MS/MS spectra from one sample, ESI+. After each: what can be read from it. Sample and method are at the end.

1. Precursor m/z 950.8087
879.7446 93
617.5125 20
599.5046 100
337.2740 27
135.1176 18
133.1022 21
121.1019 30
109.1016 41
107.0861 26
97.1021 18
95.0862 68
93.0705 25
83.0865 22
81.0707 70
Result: Ion formula probably C57H108NO9+. Elutes at 641 s.
Annotated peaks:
  879.7446 C57H99O6+ loss of H9NO3
  337.2740 C21H37O3+
  135.1176 C10H15+
  133.1022 C10H13+
  121.1019 C9H13+
  109.1016 C8H13+
  107.0861 C8H11+
  97.1021 C7H13+
  95.0862 C7H11+
  93.0705 C7H9+
  83.0865 C6H11+
  81.0707 C6H9+

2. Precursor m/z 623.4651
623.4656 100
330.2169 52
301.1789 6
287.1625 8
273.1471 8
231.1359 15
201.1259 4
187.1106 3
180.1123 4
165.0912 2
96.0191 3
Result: Small ions: 96.0191 C3H2N3O+. Ranked ion formulas (unconfirmed): C38H64NaO5+ (82% of fragment height). Elutes at 695 s.

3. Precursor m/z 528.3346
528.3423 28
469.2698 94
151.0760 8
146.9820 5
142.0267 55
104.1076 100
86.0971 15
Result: Small ions: 104.1076 C5H14NO+, 86.0971 C5H12N+. Elutes at 580 s.

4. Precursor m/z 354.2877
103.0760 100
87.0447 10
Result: Ion formula probably C17H40NO6+. Elutes at 532 s.
Candidates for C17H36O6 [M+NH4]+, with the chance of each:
  CCCCOCCOCCOCOCCOCCOCCCC, p=0.50
  something else, p=0.50
Annotated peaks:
  103.0760 C5H11O2+
  87.0447 C4H7O2+

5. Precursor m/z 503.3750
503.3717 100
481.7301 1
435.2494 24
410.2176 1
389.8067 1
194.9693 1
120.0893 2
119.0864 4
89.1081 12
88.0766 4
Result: Small ions: 119.0864 C9H11+, 89.1081 C4H13N2+, 88.0766 C4H10NO+. Elutes at 520 s.

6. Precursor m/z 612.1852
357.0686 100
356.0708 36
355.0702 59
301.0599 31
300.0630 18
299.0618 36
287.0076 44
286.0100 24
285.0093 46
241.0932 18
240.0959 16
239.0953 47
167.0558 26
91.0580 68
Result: Unassigned. Elutes at 765 s.

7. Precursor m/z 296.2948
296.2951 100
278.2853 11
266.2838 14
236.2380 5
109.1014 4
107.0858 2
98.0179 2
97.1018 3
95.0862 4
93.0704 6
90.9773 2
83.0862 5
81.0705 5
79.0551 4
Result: Composition C19H38NO+; not identified further. Elutes at 557 s.
Annotated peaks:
  296.2951 C19H38NO+ precursor
  278.2853 C19H36N+ loss of H2O
  236.2380 C16H30N+ loss of C3H8O
  109.1014 C8H13+
  107.0858 C8H11+
  97.1018 C7H13+
  95.0862 C7H11+
  93.0704 C7H9+
  83.0862 C6H11+
  81.0705 C6H9+
  79.0551 C6H7+

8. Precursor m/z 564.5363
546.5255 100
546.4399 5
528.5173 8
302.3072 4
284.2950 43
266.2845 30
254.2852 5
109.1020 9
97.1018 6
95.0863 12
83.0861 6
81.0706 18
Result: A weak lead: Cer 36:2;O2, C36H69NO3, [M+H]+. Elutes at 769 s.
Annotated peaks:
  546.5255 C36H68NO2+ loss of H2O
  528.5173 C36H66NO+ loss of 2 H2O
  302.3072 C18H40NO2+
  284.2950 C18H38NO+
  266.2845 C18H36N+
  254.2852 C17H36N+
  109.1020 C8H13+
  97.1018 C7H13+
  95.0863 C7H11+
  83.0861 C6H11+
  81.0706 C6H9+

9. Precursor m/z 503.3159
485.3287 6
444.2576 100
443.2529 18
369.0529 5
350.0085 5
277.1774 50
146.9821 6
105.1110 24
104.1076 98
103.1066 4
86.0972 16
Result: Small ions: 104.1076 C5H14NO+, 86.0972 C5H12N+. Ranked ion formulas (unconfirmed): C25H47N2O6S+ (60% of fragment height). Elutes at 574 s.

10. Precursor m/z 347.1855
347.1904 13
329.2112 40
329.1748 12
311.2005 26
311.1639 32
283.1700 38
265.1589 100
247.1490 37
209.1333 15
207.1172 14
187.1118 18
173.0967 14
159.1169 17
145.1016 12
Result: Precursor loses H2O to 329.1748, 2 H2O to 311.1639, CH2O2 + H2O to 283.1700. Small ions: 159.1169 C12H15+, 145.1016 C11H13+. Elutes at 257 s.

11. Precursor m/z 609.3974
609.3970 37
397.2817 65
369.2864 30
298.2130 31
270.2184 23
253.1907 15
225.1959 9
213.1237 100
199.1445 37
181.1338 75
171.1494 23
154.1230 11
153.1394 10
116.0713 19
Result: Small ions: 154.1230 C9H16NO+, 153.1394 C9H17N2+, 116.0713 C5H10NO2+. Ranked ion formulas (unconfirmed): C30H53N6O7+ (95% of fragment height). Elutes at 239 s.

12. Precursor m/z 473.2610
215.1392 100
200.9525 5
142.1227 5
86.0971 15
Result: Small ions: 86.0971 C5H12N+. Ranked ion formulas (unconfirmed): C21H37N4O8+ (86% of fragment height). Elutes at 217 s.

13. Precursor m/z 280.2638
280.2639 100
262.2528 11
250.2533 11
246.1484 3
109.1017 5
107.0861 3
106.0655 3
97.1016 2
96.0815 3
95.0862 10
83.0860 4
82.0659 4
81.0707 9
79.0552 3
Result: A weak lead: SPB 18:2;O2, C18H35NO2, [M+H-H2O]+. Elutes at 508 s.
Annotated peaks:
  280.2639 C18H34NO+ precursor
  262.2528 C18H32N+ loss of H2O
  250.2533 C17H32N+ loss of CH2O
  109.1017 C8H13+
  107.0861 C8H11+
  106.0655 C7H8N+
  97.1016 C7H13+
  96.0815 C6H10N+
  95.0862 C7H11+
  83.0860 C6H11+
  82.0659 C5H8N+
  81.0707 C6H9+
  79.0552 C6H7+

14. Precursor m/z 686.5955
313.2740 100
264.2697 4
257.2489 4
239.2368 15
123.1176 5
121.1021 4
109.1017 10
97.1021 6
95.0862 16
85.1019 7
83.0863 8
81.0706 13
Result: Likely formula C40H76O7 ([M+NH4]+, ion C40H80NO7+). Elutes at 765 s.
Annotated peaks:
  313.2740 C19H37O3+
  264.2697 C18H34N+
  257.2489 C16H33O2+
  239.2368 C16H31O+
  123.1176 C9H15+
  121.1021 C9H13+
  109.1017 C8H13+
  97.1021 C7H13+
  95.0862 C7H11+
  85.1019 C6H13+
  83.0863 C6H11+
  81.0706 C6H9+

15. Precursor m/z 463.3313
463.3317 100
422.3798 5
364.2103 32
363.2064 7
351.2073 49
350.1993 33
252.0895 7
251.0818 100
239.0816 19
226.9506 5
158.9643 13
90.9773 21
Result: Tentatively 1,4-bis(octylamino)anthracene-9,10-dione, CCCCCCCCNc1ccc(NCCCCCCCC)c2c1C(=O)c1ccccc1C2=O or a related isomer (C30H42N2O2, [M+H]+). Elutes at 720 s.
Candidates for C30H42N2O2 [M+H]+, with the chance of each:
  1,4-bis(octylamino)anthracene-9,10-dione, CCCCCCCCNc1ccc(NCCCCCCCC)c2c1C(=O)c1ccccc1C2=O, p=0.26
  1,4-bis(2-ethylhexylamino)anthracene-9,10-dione, CCCCC(CC)CNc1ccc(NCC(CC)CCCC)c2c1C(=O)c1ccccc1C2=O, p=0.26
  something else, p=0.48
Annotated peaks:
  463.3317 C30H43N2O2+ precursor
  363.2064 C23H27N2O2+
  351.2073 C22H27N2O2+
  350.1993 C22H26N2O2+•
  251.0818 C15H11N2O2+
  239.0816 C14H11N2O2+

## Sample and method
Species: Mus musculus
MS platform: Q Exactive
Preparation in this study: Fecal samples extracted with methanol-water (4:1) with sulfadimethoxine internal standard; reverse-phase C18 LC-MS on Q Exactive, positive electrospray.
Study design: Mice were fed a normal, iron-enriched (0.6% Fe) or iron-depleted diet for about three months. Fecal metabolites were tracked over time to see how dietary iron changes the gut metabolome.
Material: feces
Treatment: iron-deficient diet
Health: healthy
Extract: methanol-water (4:1)
Time: day 96
Method: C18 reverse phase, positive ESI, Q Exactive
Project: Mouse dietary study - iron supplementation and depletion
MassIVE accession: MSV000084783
